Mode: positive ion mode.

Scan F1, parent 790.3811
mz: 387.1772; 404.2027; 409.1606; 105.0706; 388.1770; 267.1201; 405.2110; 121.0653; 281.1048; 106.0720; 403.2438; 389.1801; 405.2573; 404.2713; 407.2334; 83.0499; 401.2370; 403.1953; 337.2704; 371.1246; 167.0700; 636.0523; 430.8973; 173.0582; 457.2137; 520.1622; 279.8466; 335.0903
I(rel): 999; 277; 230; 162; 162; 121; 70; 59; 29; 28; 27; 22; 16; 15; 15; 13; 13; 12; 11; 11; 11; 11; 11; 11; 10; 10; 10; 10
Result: Best ion formula, uncertain: C44H56NO12+. Another ion of the same compound would help confirm this. Confidence 0.62. RT 4.8 min.
Peak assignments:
  409.1606: C31H21O+
  405.2110: C19H33O9+
  404.2027: C29H26NO+
  388.1770: C21H26NO6+
  387.1772: C22H27O6+
  121.0653: C8H9O+
  105.0706: C8H9+

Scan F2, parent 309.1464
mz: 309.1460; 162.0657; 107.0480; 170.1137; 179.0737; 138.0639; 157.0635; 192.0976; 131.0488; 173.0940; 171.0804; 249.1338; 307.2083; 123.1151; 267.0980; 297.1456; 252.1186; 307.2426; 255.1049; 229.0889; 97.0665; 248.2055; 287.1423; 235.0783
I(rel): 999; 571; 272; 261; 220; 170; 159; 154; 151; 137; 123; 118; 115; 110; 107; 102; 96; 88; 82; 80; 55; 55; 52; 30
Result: Best ion formula, uncertain: C20H21O3+. This scan alone may not settle the call. RT 4.9 min.

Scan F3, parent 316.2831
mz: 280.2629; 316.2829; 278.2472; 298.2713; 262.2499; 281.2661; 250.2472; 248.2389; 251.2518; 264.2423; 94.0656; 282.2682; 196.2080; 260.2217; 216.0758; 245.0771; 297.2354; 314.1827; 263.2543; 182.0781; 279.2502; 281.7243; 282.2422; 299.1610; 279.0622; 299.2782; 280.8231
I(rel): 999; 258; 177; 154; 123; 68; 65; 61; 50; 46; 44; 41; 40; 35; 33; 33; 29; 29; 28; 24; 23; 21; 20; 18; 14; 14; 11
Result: C18H38NO3+; most likely C18H37NO3 as [M+H]+. No structure assigned. Confidence 0.80. RT 4.9 min.
Peak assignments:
  316.2829: precursor
  280.2629: C18H34NO+ loss of 2 H2O
  248.2389: C17H30N+ loss of CH8O3
  94.0656: C6H8N+

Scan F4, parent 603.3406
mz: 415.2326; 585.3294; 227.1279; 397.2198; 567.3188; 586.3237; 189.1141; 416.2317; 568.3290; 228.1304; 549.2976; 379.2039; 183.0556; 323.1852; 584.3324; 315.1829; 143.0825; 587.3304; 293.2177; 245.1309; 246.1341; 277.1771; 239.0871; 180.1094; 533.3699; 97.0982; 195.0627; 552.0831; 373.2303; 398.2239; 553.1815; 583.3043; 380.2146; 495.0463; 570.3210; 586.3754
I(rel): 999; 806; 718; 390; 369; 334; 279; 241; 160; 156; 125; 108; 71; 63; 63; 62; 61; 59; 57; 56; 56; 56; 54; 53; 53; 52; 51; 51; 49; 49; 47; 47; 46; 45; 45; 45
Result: Best ion formula, uncertain: C30H51O12+. This scan alone may not settle the call. Confidence 0.80. RT 5.3 min.
Peak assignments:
  585.3294: C30H49O11+ loss of H2O
  567.3188: C30H47O10+ loss of 2 H2O
  415.2326: C21H35O8+
  397.2198: C21H33O7+
  323.1852: C18H27O5+
  245.1309: C19H17+
  239.0871: C19H11+
  227.1279: C12H19O4+

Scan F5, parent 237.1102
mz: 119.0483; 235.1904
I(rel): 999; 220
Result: Best ion formula, uncertain: C13H17O4+. This scan alone may not settle the call. Confidence 0.82. RT 5.5 min.
Peak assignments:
  119.0483: C8H7O+

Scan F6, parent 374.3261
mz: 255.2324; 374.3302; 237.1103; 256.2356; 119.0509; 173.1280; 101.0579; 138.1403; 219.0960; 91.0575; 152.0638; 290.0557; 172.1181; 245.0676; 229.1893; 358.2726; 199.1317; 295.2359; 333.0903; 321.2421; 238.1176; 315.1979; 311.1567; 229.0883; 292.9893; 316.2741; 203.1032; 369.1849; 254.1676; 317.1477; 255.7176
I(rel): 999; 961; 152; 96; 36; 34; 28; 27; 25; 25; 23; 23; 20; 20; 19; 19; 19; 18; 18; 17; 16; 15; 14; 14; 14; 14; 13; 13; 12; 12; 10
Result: Candidate ion formulas, none certain: C21H44NO4+ (31% of fragment height). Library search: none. RT 5.5 min.

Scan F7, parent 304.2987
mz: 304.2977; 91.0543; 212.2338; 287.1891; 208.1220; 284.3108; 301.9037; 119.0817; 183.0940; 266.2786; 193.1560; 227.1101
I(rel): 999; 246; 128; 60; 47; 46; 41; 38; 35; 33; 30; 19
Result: Composition C21H38N+; not identified further. RT 5.6 min.

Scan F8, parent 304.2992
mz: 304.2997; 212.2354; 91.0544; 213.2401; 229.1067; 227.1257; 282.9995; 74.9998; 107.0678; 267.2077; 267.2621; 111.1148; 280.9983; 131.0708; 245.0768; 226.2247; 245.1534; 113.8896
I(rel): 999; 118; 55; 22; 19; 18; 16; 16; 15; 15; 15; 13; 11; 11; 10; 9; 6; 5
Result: Composition C21H38N+; not identified further. RT 5.7 min.

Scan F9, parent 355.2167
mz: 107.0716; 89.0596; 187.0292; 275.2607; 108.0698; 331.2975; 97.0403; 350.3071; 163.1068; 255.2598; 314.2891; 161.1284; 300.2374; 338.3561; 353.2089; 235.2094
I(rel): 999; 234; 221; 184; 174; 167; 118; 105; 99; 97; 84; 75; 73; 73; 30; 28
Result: Best ion formula, uncertain: C16H35O6S+. This scan alone may not settle the call. RT 5.9 min.

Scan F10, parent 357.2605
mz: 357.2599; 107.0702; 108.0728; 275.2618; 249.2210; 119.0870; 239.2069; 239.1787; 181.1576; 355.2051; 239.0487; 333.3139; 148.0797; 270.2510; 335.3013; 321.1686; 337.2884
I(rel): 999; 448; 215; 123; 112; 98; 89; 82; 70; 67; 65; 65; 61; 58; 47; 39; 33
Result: Composition C18H38NaO5+; not identified further. Another ion of the same compound would help confirm this. RT 5.9 min.

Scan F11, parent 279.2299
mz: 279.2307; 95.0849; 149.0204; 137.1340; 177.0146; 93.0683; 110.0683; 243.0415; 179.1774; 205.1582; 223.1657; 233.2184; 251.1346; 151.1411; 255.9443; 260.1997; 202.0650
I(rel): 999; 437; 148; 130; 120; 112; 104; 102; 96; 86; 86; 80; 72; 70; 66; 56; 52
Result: Composition C18H31O2+; not identified further. This scan alone may not settle the call. RT 5.9 min.

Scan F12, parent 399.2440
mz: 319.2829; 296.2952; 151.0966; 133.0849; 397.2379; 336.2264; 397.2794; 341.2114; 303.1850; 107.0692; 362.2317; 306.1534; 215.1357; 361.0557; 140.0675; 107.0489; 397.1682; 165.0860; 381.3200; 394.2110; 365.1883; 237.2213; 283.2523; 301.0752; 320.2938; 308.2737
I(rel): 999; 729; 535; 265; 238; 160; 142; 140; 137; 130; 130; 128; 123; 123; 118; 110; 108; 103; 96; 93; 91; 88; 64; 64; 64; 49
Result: Best ion formula, uncertain: C18H39O7S+. This scan alone may not settle the call. RT 6.0 min.

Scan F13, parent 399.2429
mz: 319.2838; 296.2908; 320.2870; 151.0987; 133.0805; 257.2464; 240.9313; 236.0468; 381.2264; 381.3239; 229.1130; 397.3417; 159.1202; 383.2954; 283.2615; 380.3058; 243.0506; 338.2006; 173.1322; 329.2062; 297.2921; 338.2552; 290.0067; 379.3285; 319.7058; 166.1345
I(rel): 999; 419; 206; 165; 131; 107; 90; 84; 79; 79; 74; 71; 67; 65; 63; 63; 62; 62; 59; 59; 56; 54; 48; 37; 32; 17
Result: Tentatively 2-[2-(2-dodecoxyethoxy)ethoxy]ethyl hydrogen sulfate, CCCCCCCCCCCCOCCOCCOCCOS(=O)(=O)O or a related isomer (C18H38O7S, [M+H]+). This scan alone may not settle the call. Confidence 0.59. RT 6.0 min.
Structure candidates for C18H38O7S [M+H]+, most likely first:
  2-[2-(2-dodecoxyethoxy)ethoxy]ethyl hydrogen sulfate, CCCCCCCCCCCCOCCOCCOCCOS(=O)(=O)O, p=59%
  none of these, p=41%
Peak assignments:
  319.2838: C18H39O4+ loss of SO3
  257.2464: C16H33O2+
  173.1322: C13H17+
  159.1202: C9H19S+

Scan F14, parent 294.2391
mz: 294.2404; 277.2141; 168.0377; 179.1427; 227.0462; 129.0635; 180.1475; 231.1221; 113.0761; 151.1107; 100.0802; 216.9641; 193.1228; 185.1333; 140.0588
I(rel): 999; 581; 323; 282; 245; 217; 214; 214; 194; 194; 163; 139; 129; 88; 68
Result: Composition C16H33NNaO2+; not identified further. Another ion of the same compound would help confirm this. RT 6.1 min.

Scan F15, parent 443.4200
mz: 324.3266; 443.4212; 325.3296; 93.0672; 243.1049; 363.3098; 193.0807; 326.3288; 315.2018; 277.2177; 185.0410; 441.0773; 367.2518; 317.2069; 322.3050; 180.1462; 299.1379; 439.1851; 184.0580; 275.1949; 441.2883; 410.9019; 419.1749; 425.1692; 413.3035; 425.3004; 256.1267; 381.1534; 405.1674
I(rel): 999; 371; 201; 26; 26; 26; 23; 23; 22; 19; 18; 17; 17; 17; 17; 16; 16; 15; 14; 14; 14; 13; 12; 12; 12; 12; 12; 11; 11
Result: Best ion formula, uncertain: C26H55N2O3+. Likely class: Fatty Acyls. Confidence 0.81. RT 6.1 min.
Structure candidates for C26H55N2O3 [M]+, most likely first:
  CCCCCCCCCCCCCCCCCC(=O)NCCC[N+](C)(C)CC(O)CO, p=49%
  none of these, p=51%
Peak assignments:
  443.4212: precursor
  324.3266: C21H42NO+

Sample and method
Sample origin: Homo sapiens
Acquired on: maXis
Preparation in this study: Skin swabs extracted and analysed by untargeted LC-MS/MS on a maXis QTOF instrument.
Material: skin swab
Clinical group: healthy
Title: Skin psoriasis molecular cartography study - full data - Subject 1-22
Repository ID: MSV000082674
